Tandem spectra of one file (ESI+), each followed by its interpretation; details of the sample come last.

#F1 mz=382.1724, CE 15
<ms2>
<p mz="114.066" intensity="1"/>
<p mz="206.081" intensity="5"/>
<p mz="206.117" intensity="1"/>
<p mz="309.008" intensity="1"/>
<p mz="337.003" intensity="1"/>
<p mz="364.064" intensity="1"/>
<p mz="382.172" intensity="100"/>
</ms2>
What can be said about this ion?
[M+H]+ of C16H23N5O6; a weak lead is Zeatin-o-glucoside, CC(=CCNc1ncnc2nc[nH]c12)COC1OC(CO)C(O)C(O)C1O or something close to it. This scan alone may not settle the call. (p = 0.70).
Ranked candidates for C16H23N5O6 [M+H]+: Zeatin-o-glucoside, CC(=CCNc1ncnc2nc[nH]c12)COC1OC(CO)C(O)C(O)C1O 70%; zeatin-7-N-glucoside, CC(=CCNc1ncnc2ncn(C3OC(CO)C(O)C(O)C3O)c12)CO 5%; not listed 25%

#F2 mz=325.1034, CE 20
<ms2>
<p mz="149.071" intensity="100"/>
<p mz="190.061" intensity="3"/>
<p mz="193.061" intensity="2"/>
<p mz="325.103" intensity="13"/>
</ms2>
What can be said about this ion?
Mass differences fit C6H8O6 to 149.071. Likely formula C14H16N2O7 ([M+H]+, ion C14H17N2O7+). (p = 0.81).
Ranked candidates for C14H16N2O7 [M+H]+: Cn1cnc2cc(OC3OC(C(=O)O)C(O)C(O)C3O)ccc21 (in silico) 15%; not listed 85%

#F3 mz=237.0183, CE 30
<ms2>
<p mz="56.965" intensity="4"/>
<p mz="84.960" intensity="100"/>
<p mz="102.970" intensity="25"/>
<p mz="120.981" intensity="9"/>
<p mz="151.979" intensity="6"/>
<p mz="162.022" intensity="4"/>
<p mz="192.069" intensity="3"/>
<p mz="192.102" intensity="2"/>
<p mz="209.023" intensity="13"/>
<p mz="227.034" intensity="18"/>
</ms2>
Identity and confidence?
Likely calcium adduct ion: CaC9H8N3ONa+. (p = 0.64).

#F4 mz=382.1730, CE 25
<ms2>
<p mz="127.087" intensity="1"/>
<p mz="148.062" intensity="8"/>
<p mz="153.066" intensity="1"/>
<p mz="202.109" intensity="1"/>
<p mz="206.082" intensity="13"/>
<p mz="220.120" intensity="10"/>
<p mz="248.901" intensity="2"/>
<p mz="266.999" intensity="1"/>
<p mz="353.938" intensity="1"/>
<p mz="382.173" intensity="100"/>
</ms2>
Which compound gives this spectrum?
Mass differences fit C6H10O5 to 220.120. Fragment formulas: 220.120 C10H14N5O+, 206.082 C11H12NO3+, 202.109 C10H12N5+, 148.062 C6H6N5+. Likely Zeatin-o-glucoside, CC(=CCNc1ncnc2nc[nH]c12)COC1OC(CO)C(O)C(O)C1O or a close isomer (C16H23N5O6, [M+H]+). (p = 0.75).
Ranked candidates for C16H23N5O6 [M+H]+: Zeatin-o-glucoside, CC(=CCNc1ncnc2nc[nH]c12)COC1OC(CO)C(O)C(O)C1O 75%; zeatin-7-N-glucoside, CC(=CCNc1ncnc2ncn(C3OC(CO)C(O)C(O)C3O)c12)CO 6%; not listed 19%

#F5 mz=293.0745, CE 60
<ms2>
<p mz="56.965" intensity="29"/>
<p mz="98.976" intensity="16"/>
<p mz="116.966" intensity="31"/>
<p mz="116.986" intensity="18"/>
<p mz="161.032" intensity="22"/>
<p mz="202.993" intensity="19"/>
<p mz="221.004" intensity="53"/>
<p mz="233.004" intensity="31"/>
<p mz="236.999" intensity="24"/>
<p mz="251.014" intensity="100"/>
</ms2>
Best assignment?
Mass differences fit C5H8O4 to 161.032.

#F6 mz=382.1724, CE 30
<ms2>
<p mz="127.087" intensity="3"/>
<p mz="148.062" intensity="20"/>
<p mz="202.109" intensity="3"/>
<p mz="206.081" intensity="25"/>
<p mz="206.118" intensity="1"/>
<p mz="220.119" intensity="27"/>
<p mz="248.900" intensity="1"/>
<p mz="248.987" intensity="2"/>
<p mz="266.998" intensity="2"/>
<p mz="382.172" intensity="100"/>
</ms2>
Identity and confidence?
Mass differences fit C6H10O5 to 220.119, C6H12O6 to 202.109. Likely Zeatin-o-glucoside, CC(=CCNc1ncnc2nc[nH]c12)COC1OC(CO)C(O)C(O)C1O or a close isomer (C16H23N5O6, [M+H]+). (p = 0.75).
Ranked candidates for C16H23N5O6 [M+H]+: Zeatin-o-glucoside, CC(=CCNc1ncnc2nc[nH]c12)COC1OC(CO)C(O)C(O)C1O 75%; zeatin-7-N-glucoside, CC(=CCNc1ncnc2ncn(C3OC(CO)C(O)C(O)C3O)c12)CO 6%; not listed 19%

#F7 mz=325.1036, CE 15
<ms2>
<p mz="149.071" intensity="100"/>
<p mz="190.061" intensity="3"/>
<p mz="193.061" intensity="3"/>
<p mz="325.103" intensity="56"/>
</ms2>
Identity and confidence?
Mass differences fit C6H8O6 to 149.071. Likely formula C14H16N2O7 ([M+H]+, ion C14H17N2O7+). (p = 0.81).
Ranked candidates for C14H16N2O7 [M+H]+: Cn1cnc2cc(OC3OC(C(=O)O)C(O)C(O)C3O)ccc21 (in silico) 15%; not listed 85%

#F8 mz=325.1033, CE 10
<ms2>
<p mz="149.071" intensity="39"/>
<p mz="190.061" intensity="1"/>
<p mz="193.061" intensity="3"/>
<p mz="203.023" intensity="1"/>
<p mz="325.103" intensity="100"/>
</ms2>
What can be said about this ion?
Mass differences fit C6H8O6 to 149.071. Peaks explained: 193.061 C9H9N2O3+, 149.071 C8H9N2O+. Likely formula C14H16N2O7 ([M+H]+, ion C14H17N2O7+). (p = 0.81).
Ranked candidates for C14H16N2O7 [M+H]+: Cn1cnc2cc(OC3OC(C(=O)O)C(O)C(O)C3O)ccc21 (in silico) 15%; not listed 85%

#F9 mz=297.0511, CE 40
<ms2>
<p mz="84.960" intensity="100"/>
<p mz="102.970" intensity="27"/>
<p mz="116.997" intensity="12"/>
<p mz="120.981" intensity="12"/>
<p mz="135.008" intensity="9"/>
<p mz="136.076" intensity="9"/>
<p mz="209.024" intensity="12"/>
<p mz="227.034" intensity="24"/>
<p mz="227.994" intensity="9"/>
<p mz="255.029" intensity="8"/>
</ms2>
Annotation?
Unknown.

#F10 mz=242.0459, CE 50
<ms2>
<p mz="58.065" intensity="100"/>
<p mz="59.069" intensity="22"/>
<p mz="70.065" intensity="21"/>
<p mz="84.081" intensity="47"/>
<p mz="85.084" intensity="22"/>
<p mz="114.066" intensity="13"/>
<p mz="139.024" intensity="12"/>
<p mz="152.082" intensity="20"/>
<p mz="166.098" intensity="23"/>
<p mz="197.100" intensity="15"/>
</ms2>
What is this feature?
By mass alone: 114.066 C4H8N3O+, 58.065 C3H8N+.

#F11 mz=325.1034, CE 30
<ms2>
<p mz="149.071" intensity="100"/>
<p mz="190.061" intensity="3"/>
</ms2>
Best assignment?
Mass differences fit C6H8O6 to 149.071. Tentative composition C14H17N2O7+. (p = 0.53).

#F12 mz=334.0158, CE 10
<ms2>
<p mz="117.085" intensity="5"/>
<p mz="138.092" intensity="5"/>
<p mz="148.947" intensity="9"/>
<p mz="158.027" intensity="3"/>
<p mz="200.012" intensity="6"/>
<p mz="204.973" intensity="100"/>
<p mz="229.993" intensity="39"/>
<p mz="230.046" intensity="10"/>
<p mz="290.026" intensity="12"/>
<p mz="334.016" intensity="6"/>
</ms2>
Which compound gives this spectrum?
Mass differences fit CO2 to 290.026, C5H7NO3 to 204.973.

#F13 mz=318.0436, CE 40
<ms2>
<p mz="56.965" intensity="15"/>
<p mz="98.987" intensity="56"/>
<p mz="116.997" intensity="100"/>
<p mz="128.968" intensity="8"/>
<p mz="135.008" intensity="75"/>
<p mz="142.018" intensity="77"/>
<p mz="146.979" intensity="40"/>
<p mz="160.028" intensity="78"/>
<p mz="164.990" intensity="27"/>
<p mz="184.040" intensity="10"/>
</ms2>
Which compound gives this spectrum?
Likely calcium adduct ion: CaC9H16N3O5S+. (p = 0.51).

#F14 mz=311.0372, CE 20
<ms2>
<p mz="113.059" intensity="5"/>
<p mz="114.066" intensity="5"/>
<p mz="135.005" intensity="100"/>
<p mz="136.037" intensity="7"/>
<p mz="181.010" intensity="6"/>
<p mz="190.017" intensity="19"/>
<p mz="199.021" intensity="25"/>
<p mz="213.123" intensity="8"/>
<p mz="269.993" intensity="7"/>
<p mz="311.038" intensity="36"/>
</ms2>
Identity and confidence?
Mass differences fit C6H8O6 to 135.005. Tentative composition C9H15N2O6S2+. This scan alone may not settle the call. (p = 0.80).
Ranked candidates for C9H14N2O6S2 [M+H]+: CC(=O)C(=O)C(N)(CSSCC(N)C(=O)O)C(=O)O 9%; CC(=O)C(=O)C(SSCC(N)C(=O)O)C(N)C(=O)O 6%; not listed 85%

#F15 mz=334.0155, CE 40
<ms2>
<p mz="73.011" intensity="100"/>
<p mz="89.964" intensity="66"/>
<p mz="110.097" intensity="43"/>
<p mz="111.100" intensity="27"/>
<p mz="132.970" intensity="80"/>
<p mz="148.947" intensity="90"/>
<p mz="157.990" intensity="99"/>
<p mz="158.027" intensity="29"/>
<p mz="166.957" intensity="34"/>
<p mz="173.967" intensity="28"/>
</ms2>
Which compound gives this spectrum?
By mass alone: 110.097 C7H12N+.

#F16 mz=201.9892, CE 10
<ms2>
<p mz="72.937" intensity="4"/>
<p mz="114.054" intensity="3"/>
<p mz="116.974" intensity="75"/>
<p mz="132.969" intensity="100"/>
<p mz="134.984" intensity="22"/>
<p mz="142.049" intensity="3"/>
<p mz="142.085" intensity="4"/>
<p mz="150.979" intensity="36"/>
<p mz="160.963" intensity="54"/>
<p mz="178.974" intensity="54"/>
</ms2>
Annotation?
Likely inorganic or metal-containing ion. (p = 0.80).

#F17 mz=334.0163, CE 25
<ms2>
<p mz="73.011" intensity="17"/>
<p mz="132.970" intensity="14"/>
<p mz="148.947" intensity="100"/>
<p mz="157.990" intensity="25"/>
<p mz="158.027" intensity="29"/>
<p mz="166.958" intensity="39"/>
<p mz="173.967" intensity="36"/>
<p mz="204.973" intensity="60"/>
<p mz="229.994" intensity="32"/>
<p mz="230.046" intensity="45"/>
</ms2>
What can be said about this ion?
Mass differences fit C5H7NO3 to 204.973.

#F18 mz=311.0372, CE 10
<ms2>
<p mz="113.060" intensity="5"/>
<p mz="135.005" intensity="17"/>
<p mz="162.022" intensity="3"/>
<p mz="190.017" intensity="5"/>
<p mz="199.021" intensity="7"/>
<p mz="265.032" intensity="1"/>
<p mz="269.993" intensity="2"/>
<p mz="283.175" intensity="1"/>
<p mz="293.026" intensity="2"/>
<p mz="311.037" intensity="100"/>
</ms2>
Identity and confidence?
Mass differences fit H2O to 293.026, C6H8O6 to 135.005. Tentative composition C9H15N2O6S2+. This scan alone may not settle the call. (p = 0.80).
Ranked candidates for C9H14N2O6S2 [M+H]+: CC(=O)C(=O)C(N)(CSSCC(N)C(=O)O)C(=O)O 9%; CC(=O)C(=O)C(SSCC(N)C(=O)O)C(N)C(=O)O 6%; not listed 85%

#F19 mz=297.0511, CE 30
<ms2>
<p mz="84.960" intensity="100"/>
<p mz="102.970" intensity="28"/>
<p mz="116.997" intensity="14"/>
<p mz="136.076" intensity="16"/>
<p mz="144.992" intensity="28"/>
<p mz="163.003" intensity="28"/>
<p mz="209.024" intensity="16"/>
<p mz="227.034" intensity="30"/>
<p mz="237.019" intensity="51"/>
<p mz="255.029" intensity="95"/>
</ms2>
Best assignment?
Likely inorganic or metal-containing ion. This scan alone may not settle the call. (p = 0.78).

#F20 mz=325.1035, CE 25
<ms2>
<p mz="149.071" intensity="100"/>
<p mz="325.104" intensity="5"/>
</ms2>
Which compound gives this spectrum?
Mass differences fit C6H8O6 to 149.071. Likely formula C14H16N2O7 ([M+H]+, ion C14H17N2O7+). (p = 0.81).
Ranked candidates for C14H16N2O7 [M+H]+: Cn1cnc2cc(OC3OC(C(=O)O)C(O)C(O)C3O)ccc21 (in silico) 15%; not listed 85%

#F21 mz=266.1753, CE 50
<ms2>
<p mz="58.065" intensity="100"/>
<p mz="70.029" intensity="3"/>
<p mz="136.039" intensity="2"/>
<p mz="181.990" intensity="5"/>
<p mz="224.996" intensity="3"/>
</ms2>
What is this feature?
Tentative composition C15H24NO3+. (p = 0.55).

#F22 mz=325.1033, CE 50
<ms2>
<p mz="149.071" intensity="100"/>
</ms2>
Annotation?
Mass differences fit C6H8O6 to 149.071. Tentative composition C14H17N2O7+. (p = 0.53).

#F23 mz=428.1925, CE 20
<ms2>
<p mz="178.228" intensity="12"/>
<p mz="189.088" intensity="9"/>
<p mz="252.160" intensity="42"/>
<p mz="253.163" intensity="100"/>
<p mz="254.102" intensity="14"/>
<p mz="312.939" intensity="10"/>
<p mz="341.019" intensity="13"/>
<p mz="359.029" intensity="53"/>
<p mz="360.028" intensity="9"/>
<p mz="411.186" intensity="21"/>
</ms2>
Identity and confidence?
Mass differences fit C6H8O6 to 252.160. Tentative composition C20H30NO9+. This scan alone may not settle the call.

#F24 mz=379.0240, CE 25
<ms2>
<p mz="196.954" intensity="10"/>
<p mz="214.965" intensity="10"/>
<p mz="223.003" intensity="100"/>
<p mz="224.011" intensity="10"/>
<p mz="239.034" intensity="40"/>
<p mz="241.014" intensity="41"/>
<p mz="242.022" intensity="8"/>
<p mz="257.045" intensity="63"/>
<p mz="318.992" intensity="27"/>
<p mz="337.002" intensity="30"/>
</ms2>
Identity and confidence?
Tentative composition C10H16N2NaO8S2+. This ion alone may not settle the call. (p = 0.76).

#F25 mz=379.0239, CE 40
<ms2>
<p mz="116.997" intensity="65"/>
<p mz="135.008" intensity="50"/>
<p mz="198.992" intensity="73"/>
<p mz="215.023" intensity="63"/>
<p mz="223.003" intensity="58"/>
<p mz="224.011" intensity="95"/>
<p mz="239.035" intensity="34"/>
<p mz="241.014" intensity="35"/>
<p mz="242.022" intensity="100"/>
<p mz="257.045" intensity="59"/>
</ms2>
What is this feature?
Tentative composition C10H16N2NaO8S2+. This ion alone may not settle the call. (p = 0.50).

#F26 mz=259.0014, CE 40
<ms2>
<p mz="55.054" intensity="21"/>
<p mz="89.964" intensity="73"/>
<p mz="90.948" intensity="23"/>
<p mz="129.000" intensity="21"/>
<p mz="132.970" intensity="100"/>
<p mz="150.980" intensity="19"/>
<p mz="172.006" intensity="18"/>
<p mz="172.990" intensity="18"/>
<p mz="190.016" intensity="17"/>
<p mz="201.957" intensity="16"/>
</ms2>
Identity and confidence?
Likely iron adduct ion: FeC7H11N2O5+. (p = 0.84).

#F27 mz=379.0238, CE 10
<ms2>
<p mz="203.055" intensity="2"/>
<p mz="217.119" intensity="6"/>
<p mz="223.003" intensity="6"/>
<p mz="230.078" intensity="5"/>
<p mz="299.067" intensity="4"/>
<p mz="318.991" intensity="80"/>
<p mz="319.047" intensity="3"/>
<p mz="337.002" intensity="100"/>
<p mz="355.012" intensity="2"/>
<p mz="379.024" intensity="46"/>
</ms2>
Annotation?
Tentative composition C10H16N2NaO8S2+. This ion alone may not settle the call. (p = 0.52).

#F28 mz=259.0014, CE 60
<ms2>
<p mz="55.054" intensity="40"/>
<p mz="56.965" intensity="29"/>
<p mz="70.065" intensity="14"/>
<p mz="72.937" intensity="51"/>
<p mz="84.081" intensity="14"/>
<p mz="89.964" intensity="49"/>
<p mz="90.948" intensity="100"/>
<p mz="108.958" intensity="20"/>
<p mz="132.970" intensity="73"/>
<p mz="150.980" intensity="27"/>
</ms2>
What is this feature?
Likely iron adduct ion: FeC7H11N2O5+. (p = 0.76).

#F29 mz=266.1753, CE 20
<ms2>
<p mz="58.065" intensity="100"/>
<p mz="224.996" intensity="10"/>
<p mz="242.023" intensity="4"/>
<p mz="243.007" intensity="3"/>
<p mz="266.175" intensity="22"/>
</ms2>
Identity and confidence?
Tentative composition C15H24NO3+. (p = 0.55).

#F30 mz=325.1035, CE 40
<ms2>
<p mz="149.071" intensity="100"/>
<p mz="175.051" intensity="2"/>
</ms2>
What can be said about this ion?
Mass differences fit C6H8O6 to 149.071. Tentative composition C14H17N2O7+. Class: Organooxygen compounds. (p = 0.53).

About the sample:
Species named by the depositors: Homo sapiens
Data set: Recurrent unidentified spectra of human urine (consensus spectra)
